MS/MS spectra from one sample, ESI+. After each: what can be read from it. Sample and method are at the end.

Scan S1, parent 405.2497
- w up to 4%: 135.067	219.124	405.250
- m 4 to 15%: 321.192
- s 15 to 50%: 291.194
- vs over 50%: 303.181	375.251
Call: Formula candidates: C21H33N4O4+ (100% of fragment height). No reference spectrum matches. Retention 15.4 min.

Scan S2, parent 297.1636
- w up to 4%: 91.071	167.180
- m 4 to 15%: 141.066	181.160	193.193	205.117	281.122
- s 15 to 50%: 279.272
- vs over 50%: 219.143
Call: Ion formula C23H21+; adduct and structure open. A better scan would help confirm this. Some main peaks are unassigned, so the spectrum may be mixed. Retention 15.5 min.

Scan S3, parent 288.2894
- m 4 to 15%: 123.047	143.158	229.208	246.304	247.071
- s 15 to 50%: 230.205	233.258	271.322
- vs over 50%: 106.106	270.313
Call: Best ion formula, uncertain: C17H38NO2+. Some main peaks are unassigned, so the spectrum may be mixed. Retention 15.6 min.

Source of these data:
Species: Homo sapiens
Acquired on: LTQ Orbitrap Velos
Preparation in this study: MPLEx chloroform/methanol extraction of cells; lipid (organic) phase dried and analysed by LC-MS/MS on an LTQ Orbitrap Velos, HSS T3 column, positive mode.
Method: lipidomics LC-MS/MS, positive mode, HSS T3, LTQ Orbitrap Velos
Material: primary lung fibroblasts
Treatment: mock infection (no virus)
Time: 24 h
Study: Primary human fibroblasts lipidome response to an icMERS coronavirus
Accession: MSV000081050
